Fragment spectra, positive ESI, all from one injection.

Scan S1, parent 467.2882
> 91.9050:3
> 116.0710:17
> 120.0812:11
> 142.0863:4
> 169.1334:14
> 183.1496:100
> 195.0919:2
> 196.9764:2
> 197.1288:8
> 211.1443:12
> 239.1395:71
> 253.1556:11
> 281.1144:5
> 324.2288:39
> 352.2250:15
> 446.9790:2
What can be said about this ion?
Ion formula probably C23H39N4O6+. Another ion of the same compound would help confirm this. Observed at 177 s.
Annotated peaks: 324.2288: C17H30N3O3+; 281.1144: C13H17N2O5+; 253.1556: C13H21N2O3+; 239.1395: C12H19N2O3+; 211.1443: C11H19N2O2+; 197.1288: C10H17N2O2+; 183.1496: C10H19N2O+; 169.1334: C9H17N2O+; 120.0812: C8H10N+; 116.0710: C5H10NO2+

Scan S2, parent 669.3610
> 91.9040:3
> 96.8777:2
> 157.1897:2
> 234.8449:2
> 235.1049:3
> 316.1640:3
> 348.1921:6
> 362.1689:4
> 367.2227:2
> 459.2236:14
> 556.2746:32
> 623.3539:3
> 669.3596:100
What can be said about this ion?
C32H50N6NaO8+; most likely C32H50N6O8 as [M+Na]+. No structure assigned. Observed at 177 s.
Annotated peaks: 669.3596: C32H50N6NaO8+ (precursor); 623.3539: C31H48N6NaO6+ loss of CH2O2; 316.1640: C15H23N3NaO3+

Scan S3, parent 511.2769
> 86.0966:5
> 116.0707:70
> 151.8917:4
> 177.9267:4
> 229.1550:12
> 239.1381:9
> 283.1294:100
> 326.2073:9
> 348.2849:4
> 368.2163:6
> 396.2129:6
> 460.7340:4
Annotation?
Ion formula probably C24H39N4O8+. Observed at 179 s.
Annotated peaks: 396.2129: C19H30N3O6+; 326.2073: C16H28N3O4+; 283.1294: C13H19N2O5+; 239.1381: C12H19N2O3+; 229.1550: C11H21N2O3+; 116.0707: C5H10NO2+; 86.0966: C5H12N+

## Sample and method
Organism: Bacillus subtilis
Mass spectrometer: Q Exactive
Preparation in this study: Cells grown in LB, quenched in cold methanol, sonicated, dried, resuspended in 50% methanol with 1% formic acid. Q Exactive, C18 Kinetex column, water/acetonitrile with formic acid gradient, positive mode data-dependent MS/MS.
Study: Bacillus-Fungus interaction IV
